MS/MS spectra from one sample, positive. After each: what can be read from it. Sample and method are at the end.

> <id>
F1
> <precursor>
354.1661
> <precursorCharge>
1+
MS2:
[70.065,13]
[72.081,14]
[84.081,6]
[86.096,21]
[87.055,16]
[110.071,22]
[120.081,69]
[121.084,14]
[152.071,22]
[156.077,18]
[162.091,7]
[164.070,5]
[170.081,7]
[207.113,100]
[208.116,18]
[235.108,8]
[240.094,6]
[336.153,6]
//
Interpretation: [M+H]+ of C16H23N3O6; a weak lead is Ser-Phe-Thr, CC(O)C(NC(=O)C(Cc1ccccc1)NC(=O)C(N)CO)C(=O)O or something close to it. Class: Polypeptides. Confidence 0.52. RT = 55 s.
Structure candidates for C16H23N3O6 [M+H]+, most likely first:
  Ser-Phe-Thr, CC(O)C(NC(=O)C(Cc1ccccc1)NC(=O)C(N)CO)C(=O)O: 0.52
  Phe-Ser-Thr, CC(O)C(NC(=O)C(CO)NC(=O)C(N)Cc1ccccc1)C(=O)O: 0.04
  none of these: 0.44
Peak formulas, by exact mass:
  70.065 C4H8N+
  72.081 C4H10N+
  84.081 C5H10N+
  86.096 C5H12N+
  87.055 C3H7N2O+
  110.071 C5H8N3+
  120.081 C8H10N+
  152.071 C8H10NO2+
  156.077 C6H10N3O2+
  162.091 C10H12NO+
  164.070 C9H10NO2+
  170.081 C8H12NO3+
  207.113 C11H15N2O2+
  235.108 C12H15N2O3+
  336.153 C16H22N3O5+ (loss of H2O)

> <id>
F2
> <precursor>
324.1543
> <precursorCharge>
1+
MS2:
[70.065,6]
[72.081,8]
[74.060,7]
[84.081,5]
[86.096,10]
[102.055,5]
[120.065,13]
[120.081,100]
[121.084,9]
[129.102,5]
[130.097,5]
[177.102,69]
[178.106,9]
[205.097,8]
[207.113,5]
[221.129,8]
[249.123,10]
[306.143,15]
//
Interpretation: [M+H]+ of C15H21N3O5; a weak lead is Gly-Phe-Thr, CC(O)C(NC(=O)C(Cc1ccccc1)NC(=O)CN)C(=O)O or something close to it. Confidence 0.60. RT = 57 s.
Structure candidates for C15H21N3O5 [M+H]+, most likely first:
  Gly-Phe-Thr, CC(O)C(NC(=O)C(Cc1ccccc1)NC(=O)CN)C(=O)O: 0.60
  Phe-Gly-Thr, CC(O)C(NC(=O)CNC(=O)C(N)Cc1ccccc1)C(=O)O: 0.05
  none of these: 0.35
Peak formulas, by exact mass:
  70.065 C4H8N+
  72.081 C4H10N+
  74.060 C3H8NO+
  84.081 C5H10N+
  86.096 C5H12N+
  102.055 C4H8NO2+
  120.065 C4H10NO3+
  120.081 C8H10N+
  129.102 C6H13N2O+
  130.097 C5H12N3O+
  177.102 C10H13N2O+
  205.097 C11H13N2O2+
  207.113 C11H15N2O2+
  221.129 C12H17N2O2+
  249.123 C13H17N2O3+ (loss of C2H5NO2)
  306.143 C15H20N3O4+ (loss of H2O)

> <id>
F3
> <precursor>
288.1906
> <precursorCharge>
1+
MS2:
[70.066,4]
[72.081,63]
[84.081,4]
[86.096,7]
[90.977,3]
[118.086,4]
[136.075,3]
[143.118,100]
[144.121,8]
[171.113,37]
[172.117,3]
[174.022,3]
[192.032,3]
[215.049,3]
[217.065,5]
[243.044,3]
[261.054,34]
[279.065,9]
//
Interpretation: [M+H]+ of C13H25N3O4; a weak lead is Ala-Val-Val, CC(N)C(=O)NC(C(=O)NC(C(=O)O)C(C)C)C(C)C or something close to it. Confidence 0.54. RT = 58 s.
Structure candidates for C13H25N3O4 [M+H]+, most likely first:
  Ala-Val-Val, CC(N)C(=O)NC(C(=O)NC(C(=O)O)C(C)C)C(C)C: 0.54
  none of these: 0.46
Peak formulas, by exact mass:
  70.066 C4H8N+
  72.081 C4H10N+
  84.081 C5H10N+
  86.096 C5H12N+
  118.086 C5H12NO2+
  143.118 C7H15N2O+
  171.113 C8H15N2O2+

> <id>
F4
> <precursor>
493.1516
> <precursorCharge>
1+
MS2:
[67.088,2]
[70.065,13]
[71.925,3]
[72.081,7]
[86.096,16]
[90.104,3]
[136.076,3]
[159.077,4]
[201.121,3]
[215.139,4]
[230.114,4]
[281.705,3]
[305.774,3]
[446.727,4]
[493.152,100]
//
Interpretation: By mass alone: 86.096 C5H12N+, 72.081 C4H10N+, 70.065 C4H8N+. Commonly read as 86.096 (leucine or isoleucine immonium), 70.065 (proline immonium), though other structures fit. RT = 46 s

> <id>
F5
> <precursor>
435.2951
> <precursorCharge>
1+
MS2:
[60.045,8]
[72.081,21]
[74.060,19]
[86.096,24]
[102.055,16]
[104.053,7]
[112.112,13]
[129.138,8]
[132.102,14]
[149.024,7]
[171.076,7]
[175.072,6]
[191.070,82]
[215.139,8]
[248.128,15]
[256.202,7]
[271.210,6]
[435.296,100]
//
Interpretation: By mass alone: 171.076 C7H11N2O3+, 132.102 C6H14NO2+, 129.138 C7H17N2+, 112.112 C7H14N+, 102.055 C4H8NO2+, 86.096 C5H12N+, 74.060 C3H8NO+, 72.081 C4H10N+, 60.045 C2H6NO+. Commonly read as 86.096 (leucine or isoleucine immonium), though other structures fit. Candidate ion formulas, none certain: C23H39N4O4+ (score 0.15, explains 93%). RT = 59 s

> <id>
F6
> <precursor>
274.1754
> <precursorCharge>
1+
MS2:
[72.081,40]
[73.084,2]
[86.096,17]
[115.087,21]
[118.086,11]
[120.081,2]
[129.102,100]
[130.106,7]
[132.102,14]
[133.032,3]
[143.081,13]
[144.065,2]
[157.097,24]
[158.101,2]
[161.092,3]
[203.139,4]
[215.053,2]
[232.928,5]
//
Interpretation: [M+H]+ of C12H23N3O4; a weak lead is Gly-Val-Val, CC(C)C(NC(=O)C(NC(=O)CN)C(C)C)C(=O)O or something close to it. Confidence 0.56. RT = 53 s.
Structure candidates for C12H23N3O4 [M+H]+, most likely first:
  Gly-Val-Val, CC(C)C(NC(=O)C(NC(=O)CN)C(C)C)C(=O)O: 0.56
  none of these: 0.44
Peak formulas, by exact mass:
  72.081 C4H10N+
  86.096 C5H12N+
  115.087 C5H11N2O+
  118.086 C5H12NO2+
  129.102 C6H13N2O+
  132.102 C6H14NO2+
  143.081 C6H11N2O2+
  157.097 C7H13N2O2+
  203.139 C9H19N2O3+ (loss of C3H5NO)

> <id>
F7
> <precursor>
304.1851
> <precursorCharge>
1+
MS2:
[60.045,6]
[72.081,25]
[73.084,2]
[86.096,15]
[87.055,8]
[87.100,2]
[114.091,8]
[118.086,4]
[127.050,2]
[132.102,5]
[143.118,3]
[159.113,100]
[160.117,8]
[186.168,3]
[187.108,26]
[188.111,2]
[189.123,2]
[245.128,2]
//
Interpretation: [M+H]+ of C13H25N3O5; a weak lead is Ser-Val-Val, CC(C)C(NC(=O)C(NC(=O)C(N)CO)C(C)C)C(=O)O or something close to it. Confidence 0.65. RT = 53 s.
Structure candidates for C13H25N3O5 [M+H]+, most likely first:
  Ser-Val-Val, CC(C)C(NC(=O)C(NC(=O)C(N)CO)C(C)C)C(=O)O: 0.65
  none of these: 0.35
Peak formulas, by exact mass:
  60.045 C2H6NO+
  72.081 C4H10N+
  86.096 C5H12N+
  87.055 C3H7N2O+
  114.091 C6H12NO+
  118.086 C5H12NO2+
  132.102 C6H14NO2+
  159.113 C7H15N2O2+
  187.108 C8H15N2O3+

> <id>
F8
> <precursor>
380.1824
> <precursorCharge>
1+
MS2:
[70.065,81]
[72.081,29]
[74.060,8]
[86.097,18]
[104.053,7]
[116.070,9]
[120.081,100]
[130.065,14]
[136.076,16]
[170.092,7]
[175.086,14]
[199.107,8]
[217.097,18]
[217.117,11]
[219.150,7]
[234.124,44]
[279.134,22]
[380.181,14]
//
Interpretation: Likely formula C18H25N3O6 ([M+H]+, ion C18H26N3O6+). Confidence 0.89. RT = 54 s.
Peak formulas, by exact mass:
  70.065 C4H8N+
  72.081 C4H10N+
  74.060 C3H8NO+
  86.097 C5H12N+
  116.070 C5H10NO2+
  120.081 C8H10N+
  130.065 C9H8N+
  136.076 C8H10NO+
  170.092 C7H12N3O2+
  175.086 C10H11N2O+
  199.107 C9H15N2O3+
  217.097 C12H13N2O2+
  219.150 C13H19N2O+
  234.124 C12H16N3O2+
  279.134 C14H19N2O4+
  380.181 C18H26N3O6+ precursor

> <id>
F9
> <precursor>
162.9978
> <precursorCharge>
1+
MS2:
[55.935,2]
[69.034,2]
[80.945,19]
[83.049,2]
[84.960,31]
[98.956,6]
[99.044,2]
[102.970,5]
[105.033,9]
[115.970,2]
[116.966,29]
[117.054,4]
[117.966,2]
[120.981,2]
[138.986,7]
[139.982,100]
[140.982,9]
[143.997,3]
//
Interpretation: Likely inorganic or metal-containing ion. This scan alone may not settle the call. Confidence 0.78. RT = 49 s

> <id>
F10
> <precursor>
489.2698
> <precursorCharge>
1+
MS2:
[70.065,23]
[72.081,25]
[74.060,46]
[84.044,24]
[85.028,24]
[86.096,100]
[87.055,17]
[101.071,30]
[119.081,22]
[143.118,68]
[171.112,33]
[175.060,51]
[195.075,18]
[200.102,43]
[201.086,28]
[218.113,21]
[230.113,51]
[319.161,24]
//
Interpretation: Likely formula C20H36N6O8 ([M+H]+, ion C20H37N6O8+). Confidence 0.75. RT = 56 s.
Peak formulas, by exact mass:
  70.065 C4H8N+
  72.081 C4H10N+
  74.060 C3H8NO+
  84.044 C4H6NO+
  85.028 C4H5O2+
  86.096 C5H12N+
  87.055 C3H7N2O+
  101.071 C4H9N2O+
  119.081 C4H11N2O2+
  143.118 C7H15N2O+
  171.112 C8H15N2O2+
  175.060 C7H11O5+
  195.075 C9H11N2O3+
  200.102 C8H14N3O3+
  201.086 C8H13N2O4+
  218.113 C8H16N3O4+
  230.113 C9H16N3O4+
  319.161 C12H23N4O6+

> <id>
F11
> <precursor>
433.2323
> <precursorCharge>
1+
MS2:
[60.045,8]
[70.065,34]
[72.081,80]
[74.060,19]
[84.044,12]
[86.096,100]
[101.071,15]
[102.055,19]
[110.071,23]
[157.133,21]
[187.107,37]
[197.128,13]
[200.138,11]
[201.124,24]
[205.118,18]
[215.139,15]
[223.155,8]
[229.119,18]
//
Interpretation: By mass alone: 110.071 C5H8N3+, 102.055 C4H8NO2+, 101.071 C4H9N2O+, 86.096 C5H12N+, 84.044 C4H6NO+, 74.060 C3H8NO+, 72.081 C4H10N+, 70.065 C4H8N+, 60.045 C2H6NO+. Commonly read as 110.071 (histidine immonium), 86.096 (leucine or isoleucine immonium), 70.065 (proline immonium), though other structures fit. Candidate ion formulas, none certain: C23H33N2O6+ (score 0.45, explains 91%). RT = 48 s

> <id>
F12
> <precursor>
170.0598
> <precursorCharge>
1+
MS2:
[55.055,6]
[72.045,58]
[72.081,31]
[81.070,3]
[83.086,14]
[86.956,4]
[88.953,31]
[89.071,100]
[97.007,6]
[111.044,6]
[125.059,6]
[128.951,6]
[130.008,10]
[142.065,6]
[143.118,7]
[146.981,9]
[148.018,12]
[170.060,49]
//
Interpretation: Best ion formula, uncertain: C11H8NO+. May be an in-source fragment. Much of the strong signal is not assigned to this ion. RT = 58 s

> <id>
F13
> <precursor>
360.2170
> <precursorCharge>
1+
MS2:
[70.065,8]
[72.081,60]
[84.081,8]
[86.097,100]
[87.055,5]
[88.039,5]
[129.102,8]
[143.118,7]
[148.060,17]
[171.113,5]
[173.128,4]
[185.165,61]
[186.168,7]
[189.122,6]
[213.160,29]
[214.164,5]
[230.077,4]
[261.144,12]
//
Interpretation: By mass alone: 143.118 C7H15N2O+, 87.055 C3H7N2O+, 86.097 C5H12N+, 84.081 C5H10N+, 72.081 C4H10N+, 70.065 C4H8N+. RT = 47 s

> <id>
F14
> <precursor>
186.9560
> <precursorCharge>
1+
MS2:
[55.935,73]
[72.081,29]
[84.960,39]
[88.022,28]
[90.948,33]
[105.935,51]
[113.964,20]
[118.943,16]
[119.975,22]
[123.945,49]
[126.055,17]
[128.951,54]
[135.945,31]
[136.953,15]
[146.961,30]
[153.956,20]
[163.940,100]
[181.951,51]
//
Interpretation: Likely inorganic or metal-containing ion. Confidence 0.80. RT = 50 s

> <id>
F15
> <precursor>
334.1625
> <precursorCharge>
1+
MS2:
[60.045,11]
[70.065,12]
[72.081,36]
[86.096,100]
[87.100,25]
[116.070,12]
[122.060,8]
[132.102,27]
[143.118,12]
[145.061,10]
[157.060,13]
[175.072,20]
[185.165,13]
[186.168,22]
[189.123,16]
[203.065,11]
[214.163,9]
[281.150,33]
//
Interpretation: Likely formula C13H23N3O7 ([M+H]+, ion C13H24N3O7+). This scan alone may not settle the call. Confidence 0.81. RT = 49 s.
Peak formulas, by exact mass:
  60.045 C2H6NO+
  70.065 C4H8N+
  72.081 C4H10N+
  86.096 C5H12N+
  116.070 C5H10NO2+
  122.060 C7H8NO+
  132.102 C6H14NO2+
  143.118 C7H15N2O+
  145.061 C5H9N2O3+
  157.060 C6H9N2O3+
  175.072 C6H11N2O4+
  185.165 C10H21N2O+
  189.123 C8H17N2O3+
  203.065 C7H11N2O5+

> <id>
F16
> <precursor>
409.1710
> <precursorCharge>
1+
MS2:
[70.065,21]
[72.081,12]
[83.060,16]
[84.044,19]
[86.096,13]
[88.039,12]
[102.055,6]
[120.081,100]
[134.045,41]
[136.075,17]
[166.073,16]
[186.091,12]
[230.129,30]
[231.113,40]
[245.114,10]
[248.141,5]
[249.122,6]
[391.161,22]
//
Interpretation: Best ion formula, uncertain: C18H25N4O7+. Another ion of the same compound would help confirm this. Confidence 0.51. RT = 46 s.
Peak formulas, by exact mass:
  70.065 C4H8N+
  72.081 C4H10N+
  83.060 C4H7N2+
  84.044 C4H6NO+
  86.096 C5H12N+
  88.039 C3H6NO2+
  102.055 C4H8NO2+
  120.081 C8H10N+
  134.045 C4H8NO4+
  136.075 C8H10NO+
  186.091 C12H12NO+
  230.129 C13H16N3O+
  231.113 C13H15N2O2+
  245.114 C10H17N2O5+
  249.122 C13H17N2O3+
  391.161 C18H23N4O6+ (loss of H2O)

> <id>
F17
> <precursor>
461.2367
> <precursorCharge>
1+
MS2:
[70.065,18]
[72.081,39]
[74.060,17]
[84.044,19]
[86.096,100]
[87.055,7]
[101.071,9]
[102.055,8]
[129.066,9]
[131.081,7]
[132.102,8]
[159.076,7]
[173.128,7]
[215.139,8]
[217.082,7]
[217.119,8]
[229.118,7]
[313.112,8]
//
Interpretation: By mass alone: 159.076 C6H11N2O3+, 132.102 C6H14NO2+, 131.081 C5H11N2O2+, 129.066 C5H9N2O2+, 102.055 C4H8NO2+, 101.071 C4H9N2O+, 87.055 C3H7N2O+, 86.096 C5H12N+, 84.044 C4H6NO+, 74.060 C3H8NO+, 72.081 C4H10N+, 70.065 C4H8N+. Commonly read as 86.096 (leucine or isoleucine immonium), 84.044 (glutamate or glutamine fragment), 70.065 (proline immonium), though other structures fit. RT = 52 s

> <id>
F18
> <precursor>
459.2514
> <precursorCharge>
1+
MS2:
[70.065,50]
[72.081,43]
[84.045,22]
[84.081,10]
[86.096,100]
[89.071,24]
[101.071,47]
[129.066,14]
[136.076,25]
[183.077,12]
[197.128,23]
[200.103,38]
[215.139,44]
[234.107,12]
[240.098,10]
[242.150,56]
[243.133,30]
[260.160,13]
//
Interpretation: By mass alone: 129.066 C5H9N2O2+, 101.071 C4H9N2O+, 89.071 C3H9N2O+, 86.096 C5H12N+, 84.081 C5H10N+, 84.045 C4H6NO+, 72.081 C4H10N+, 70.065 C4H8N+. Commonly read as 86.096 (leucine or isoleucine immonium), 84.045 (glutamate or glutamine fragment), 70.065 (proline immonium), though other structures fit. Candidate ion formulas, none certain: C22H39N2O6S+ (score 0.15, explains 94%). RT = 52 s

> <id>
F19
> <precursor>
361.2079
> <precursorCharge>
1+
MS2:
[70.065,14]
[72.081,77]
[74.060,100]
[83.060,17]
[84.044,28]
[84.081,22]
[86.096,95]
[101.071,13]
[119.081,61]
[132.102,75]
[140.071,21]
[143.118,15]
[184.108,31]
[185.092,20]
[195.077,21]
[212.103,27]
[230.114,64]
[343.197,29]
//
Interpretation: [M+H]+ of C15H28N4O6; a weak lead is Gln-Thr-Leu, CC(C)CC(NC(=O)C(NC(=O)C(N)CCC(N)=O)C(C)O)C(=O)O or something close to it. Confidence 0.51. RT = 59 s.
Structure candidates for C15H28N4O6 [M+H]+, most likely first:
  Gln-Thr-Leu, CC(C)CC(NC(=O)C(NC(=O)C(N)CCC(N)=O)C(C)O)C(=O)O: 0.30
  Gln-Thr-Ile, CCC(C)C(NC(=O)C(NC(=O)C(N)CCC(N)=O)C(C)O)C(=O)O: 0.11
  none of these: 0.59
Peak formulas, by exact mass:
  70.065 C4H8N+
  72.081 C4H10N+
  74.060 C3H8NO+
  83.060 C4H7N2+
  84.044 C4H6NO+
  84.081 C5H10N+
  86.096 C5H12N+
  101.071 C4H9N2O+
  119.081 C4H11N2O2+
  132.102 C6H14NO2+
  140.071 C7H10NO2+
  143.118 C7H15N2O+
  184.108 C8H14N3O2+
  185.092 C8H13N2O3+
  195.077 C9H11N2O3+
  212.103 C9H14N3O3+
  230.114 C9H16N3O4+
  343.197 C15H27N4O5+ (loss of H2O)

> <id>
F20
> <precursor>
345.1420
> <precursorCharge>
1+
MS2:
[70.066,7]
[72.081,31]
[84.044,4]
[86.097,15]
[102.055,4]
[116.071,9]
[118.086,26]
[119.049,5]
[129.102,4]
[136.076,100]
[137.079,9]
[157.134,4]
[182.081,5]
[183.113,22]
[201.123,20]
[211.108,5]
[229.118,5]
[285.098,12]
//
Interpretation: By mass alone: 136.076 C8H10NO+, 118.086 C5H12NO2+, 116.071 C5H10NO2+, 86.097 C5H12N+, 72.081 C4H10N+, 70.066 C4H8N+. Commonly read as 136.076 (tyrosine immonium), 86.097 (leucine or isoleucine immonium), though other structures fit. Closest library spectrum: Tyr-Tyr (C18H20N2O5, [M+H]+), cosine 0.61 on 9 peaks; too weak to name it. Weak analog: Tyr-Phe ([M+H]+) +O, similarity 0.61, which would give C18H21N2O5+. RT = 59 s

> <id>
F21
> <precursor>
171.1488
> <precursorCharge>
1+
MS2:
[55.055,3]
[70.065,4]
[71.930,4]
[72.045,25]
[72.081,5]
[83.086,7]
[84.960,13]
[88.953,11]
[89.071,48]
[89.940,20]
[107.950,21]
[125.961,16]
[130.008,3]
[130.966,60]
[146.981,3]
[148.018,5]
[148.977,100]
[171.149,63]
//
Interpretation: Best ion formula, uncertain: C9H19N2O+. Much of the strong signal is not assigned to this ion. RT = 49 s

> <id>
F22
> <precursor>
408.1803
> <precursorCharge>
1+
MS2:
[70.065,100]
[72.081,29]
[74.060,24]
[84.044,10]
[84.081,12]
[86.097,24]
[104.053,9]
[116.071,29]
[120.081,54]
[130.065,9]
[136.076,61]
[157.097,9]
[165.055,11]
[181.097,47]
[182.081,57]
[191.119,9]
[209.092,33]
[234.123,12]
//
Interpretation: By mass alone: 157.097 C7H13N2O2+, 136.076 C8H10NO+, 130.065 C9H8N+, 120.081 C8H10N+, 116.071 C5H10NO2+, 86.097 C5H12N+, 84.081 C5H10N+, 84.044 C4H6NO+, 74.060 C3H8NO+, 72.081 C4H10N+, 70.065 C4H8N+. Commonly read as 136.076 (tyrosine immonium), 120.081 (phenylalanine immonium), 86.097 (leucine or isoleucine immonium), though other structures fit. Candidate ion formulas, none certain: C16H30N3O7S+ (score 0.13, explains 96%). RT = 54 s

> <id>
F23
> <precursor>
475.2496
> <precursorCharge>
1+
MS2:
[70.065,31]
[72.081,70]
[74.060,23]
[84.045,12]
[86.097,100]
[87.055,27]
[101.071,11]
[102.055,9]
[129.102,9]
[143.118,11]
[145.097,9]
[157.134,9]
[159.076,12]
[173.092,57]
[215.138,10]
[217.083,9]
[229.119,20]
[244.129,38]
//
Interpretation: Best ion formula, uncertain: C18H39N2O12+. Another ion of the same compound would help confirm this. Confidence 0.68. RT = 54 s.
Peak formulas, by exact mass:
  70.065 C4H8N+
  72.081 C4H10N+
  74.060 C3H8NO+
  84.045 C4H6NO+
  86.097 C5H12N+
  87.055 C3H7N2O+
  101.071 C4H9N2O+
  102.055 C4H8NO2+
  129.102 C6H13N2O+
  143.118 C7H15N2O+
  145.097 C6H13N2O2+
  157.134 C8H17N2O+
  159.076 C6H11N2O3+
  173.092 C7H13N2O3+
  215.138 C10H19N2O3+
  217.083 C8H13N2O5+
  229.119 C10H17N2O4+

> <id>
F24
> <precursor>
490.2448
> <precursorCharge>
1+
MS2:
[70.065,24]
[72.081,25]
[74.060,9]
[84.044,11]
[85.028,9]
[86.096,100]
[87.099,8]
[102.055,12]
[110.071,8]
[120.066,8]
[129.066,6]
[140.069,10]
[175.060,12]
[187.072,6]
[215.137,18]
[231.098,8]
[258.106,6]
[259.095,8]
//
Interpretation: By mass alone: 129.066 C5H9N2O2+, 120.066 C4H10NO3+, 102.055 C4H8NO2+, 86.096 C5H12N+, 85.028 C4H5O2+, 84.044 C4H6NO+, 74.060 C3H8NO+, 72.081 C4H10N+, 70.065 C4H8N+. Commonly read as 86.096 (leucine or isoleucine immonium), 70.065 (proline immonium), though other structures fit. RT = 50 s

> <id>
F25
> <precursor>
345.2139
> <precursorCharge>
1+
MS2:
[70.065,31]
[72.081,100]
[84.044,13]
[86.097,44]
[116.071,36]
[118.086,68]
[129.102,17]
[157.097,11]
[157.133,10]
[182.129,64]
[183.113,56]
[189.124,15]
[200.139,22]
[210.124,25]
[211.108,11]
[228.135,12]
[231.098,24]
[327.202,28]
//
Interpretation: [M+H]+ of C15H28N4O5; a weak lead is Gln-Val-Val, CC(C)C(NC(=O)C(NC(=O)C(N)CCC(N)=O)C(C)C)C(=O)O or something close to it. Confidence 0.51. RT = 51 s.
Structure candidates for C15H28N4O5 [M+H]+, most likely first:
  Gln-Val-Val, CC(C)C(NC(=O)C(NC(=O)C(N)CCC(N)=O)C(C)C)C(=O)O: 0.39
  none of these: 0.61
Peak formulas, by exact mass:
  70.065 C4H8N+
  72.081 C4H10N+
  84.044 C4H6NO+
  86.097 C5H12N+
  116.071 C5H10NO2+
  118.086 C5H12NO2+
  129.102 C6H13N2O+
  157.097 C7H13N2O2+
  157.133 C8H17N2O+
  182.129 C9H16N3O+
  183.113 C9H15N2O2+
  189.124 C8H17N2O3+
  200.139 C9H18N3O2+
  210.124 C10H16N3O2+
  211.108 C10H15N2O3+
  228.135 C10H18N3O3+
  231.098 C9H15N2O5+
  327.202 C15H27N4O4+ (loss of H2O)

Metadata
Organism: Mus musculus
MS platform: Q Exactive
Study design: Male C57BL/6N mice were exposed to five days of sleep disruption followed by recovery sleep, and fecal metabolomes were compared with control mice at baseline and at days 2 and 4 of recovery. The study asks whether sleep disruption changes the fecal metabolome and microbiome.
This injection: method: C18 UHPLC, Q Exactive, positive mode; strain: C57BL/6N; material: feces
Dataset: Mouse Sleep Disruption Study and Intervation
Keywords: Sleep Disruption
MassIVE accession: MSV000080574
